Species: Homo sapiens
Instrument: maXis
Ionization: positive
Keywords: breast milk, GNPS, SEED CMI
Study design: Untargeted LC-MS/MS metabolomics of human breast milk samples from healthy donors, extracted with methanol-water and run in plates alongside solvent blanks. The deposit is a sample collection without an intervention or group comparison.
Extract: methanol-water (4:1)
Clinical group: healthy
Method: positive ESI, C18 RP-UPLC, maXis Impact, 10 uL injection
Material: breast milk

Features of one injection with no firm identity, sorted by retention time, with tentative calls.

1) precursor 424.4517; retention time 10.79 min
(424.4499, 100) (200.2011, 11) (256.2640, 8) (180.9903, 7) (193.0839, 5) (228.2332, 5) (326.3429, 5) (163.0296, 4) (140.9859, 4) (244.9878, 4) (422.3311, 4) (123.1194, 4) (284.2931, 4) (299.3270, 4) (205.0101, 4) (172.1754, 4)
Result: Ion formula C28H58NO+; adduct and structure open. This scan alone may not settle the call.

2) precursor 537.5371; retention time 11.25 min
(282.2782, 100)[C18H36NO+] (281.2956, 27)[C18H37N2+] (299.3068, 15)[C18H39N2O+] (283.2841, 12) (141.0935, 3) (254.2520, 3) (535.3284, 3) (387.2628, 3) (201.0399, 3) (332.2188, 3) (227.0331, 2) (534.3294, 2) (282.3387, 2) (509.4558, 2) (135.9686, 2) (251.0459, 2) (386.1905, 2) (300.3193, 2) (537.5292, 2)
Result: Tentatively N-[2-(hexadecanoylamino)ethyl]hexadecanamide, CCCCCCCCCCCCCCCC(=O)NCCNC(=O)CCCCCCCCCCCCCCC or a related isomer (C34H68N2O2, [M+H]+). This scan alone may not settle the call.
Structure candidates for C34H68N2O2 [M+H]+, most likely first: N-[2-(hexadecanoylamino)ethyl]hexadecanamide, CCCCCCCCCCCCCCCC(=O)NCCNC(=O)CCCCCCCCCCCCCCC 0.66; not listed 0.34

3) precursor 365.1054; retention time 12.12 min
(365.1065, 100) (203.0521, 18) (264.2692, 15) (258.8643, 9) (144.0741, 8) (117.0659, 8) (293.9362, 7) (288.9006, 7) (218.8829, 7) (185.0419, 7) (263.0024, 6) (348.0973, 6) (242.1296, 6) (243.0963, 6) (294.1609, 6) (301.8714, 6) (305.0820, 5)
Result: Best ion formula, uncertain: C12H22NaO11+. This scan alone may not settle the call.

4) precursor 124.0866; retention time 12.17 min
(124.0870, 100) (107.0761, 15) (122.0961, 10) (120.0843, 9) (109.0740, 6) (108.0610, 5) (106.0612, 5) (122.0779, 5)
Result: Ion formula C6H10N3+; adduct and structure open. This scan alone may not settle the call.

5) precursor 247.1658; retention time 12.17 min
(124.0864, 100)[C6H10N3+ (loss of C6H9N3)] (148.0851, 22) (165.1124, 10) (107.0594, 9) (125.0893, 6) (149.0912, 4) (189.1137, 4)[C10H13N4+ (loss of C2H6N2)] (83.0596, 2) (162.1012, 2) (160.0995, 2) (136.0845, 2) (177.0997, 1) (119.0642, 1) (190.1346, 1) (205.0990, 1) (190.1101, 1) (247.1629, 1) (117.0679, 1) (147.0761, 1) (150.1151, 1) (199.8527, 1) (123.0887, 1) (202.1358, 1) (147.1241, 1) (150.0983, 1) (191.1242, 1)
Result: Ion formula C12H19N6+; adduct and structure open. This scan alone may not settle the call.

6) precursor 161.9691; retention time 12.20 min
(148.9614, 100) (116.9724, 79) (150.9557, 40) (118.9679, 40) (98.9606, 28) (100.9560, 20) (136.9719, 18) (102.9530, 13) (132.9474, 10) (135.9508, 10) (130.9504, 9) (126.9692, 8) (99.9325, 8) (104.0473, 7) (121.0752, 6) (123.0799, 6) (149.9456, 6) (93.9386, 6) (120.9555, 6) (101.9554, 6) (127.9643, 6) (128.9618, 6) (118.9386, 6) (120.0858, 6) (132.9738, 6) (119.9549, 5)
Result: Likely inorganic or metal-containing ion.

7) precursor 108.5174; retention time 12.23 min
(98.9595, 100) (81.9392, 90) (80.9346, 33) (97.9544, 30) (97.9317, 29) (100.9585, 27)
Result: Likely inorganic or metal-containing ion.

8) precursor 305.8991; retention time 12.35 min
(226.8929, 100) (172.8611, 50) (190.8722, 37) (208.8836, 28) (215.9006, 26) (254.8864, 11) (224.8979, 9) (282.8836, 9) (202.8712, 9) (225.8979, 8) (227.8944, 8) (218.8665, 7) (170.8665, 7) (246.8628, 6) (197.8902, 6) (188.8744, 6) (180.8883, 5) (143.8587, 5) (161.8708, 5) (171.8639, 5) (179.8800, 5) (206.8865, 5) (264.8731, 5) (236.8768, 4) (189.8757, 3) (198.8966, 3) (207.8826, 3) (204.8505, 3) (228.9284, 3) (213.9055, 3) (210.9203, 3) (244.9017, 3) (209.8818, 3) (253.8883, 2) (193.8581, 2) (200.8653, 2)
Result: Likely inorganic or metal-containing ion.

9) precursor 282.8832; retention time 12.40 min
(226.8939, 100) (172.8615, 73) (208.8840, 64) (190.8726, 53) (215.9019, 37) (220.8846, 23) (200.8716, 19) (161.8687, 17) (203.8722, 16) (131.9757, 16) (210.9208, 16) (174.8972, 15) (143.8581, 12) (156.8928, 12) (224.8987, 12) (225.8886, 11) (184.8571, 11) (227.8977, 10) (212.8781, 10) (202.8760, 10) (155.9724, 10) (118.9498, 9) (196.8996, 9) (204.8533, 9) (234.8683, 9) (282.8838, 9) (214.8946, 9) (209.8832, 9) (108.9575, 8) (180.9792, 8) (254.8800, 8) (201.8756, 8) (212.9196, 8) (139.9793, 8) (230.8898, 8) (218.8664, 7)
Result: Likely inorganic or metal-containing ion.

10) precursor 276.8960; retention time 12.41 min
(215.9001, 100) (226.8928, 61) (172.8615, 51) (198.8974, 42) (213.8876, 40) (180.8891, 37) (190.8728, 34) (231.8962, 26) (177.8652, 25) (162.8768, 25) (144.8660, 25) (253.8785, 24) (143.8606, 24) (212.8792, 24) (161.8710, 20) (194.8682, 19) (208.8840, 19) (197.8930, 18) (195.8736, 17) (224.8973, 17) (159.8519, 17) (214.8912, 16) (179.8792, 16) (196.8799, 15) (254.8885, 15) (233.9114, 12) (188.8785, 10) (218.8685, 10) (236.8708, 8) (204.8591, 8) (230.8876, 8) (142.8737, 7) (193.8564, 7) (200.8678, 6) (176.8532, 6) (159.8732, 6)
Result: Likely inorganic or metal-containing ion.

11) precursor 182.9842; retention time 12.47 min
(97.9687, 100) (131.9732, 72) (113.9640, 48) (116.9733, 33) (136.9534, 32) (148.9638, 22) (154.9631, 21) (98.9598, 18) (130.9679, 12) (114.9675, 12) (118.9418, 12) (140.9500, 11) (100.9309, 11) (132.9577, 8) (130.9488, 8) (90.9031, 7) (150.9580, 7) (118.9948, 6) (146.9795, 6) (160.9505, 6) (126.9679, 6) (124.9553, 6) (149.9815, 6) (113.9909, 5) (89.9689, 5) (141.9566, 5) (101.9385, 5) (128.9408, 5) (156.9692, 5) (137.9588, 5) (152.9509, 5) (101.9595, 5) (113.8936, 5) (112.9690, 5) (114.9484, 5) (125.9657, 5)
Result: Likely inorganic or metal-containing ion.
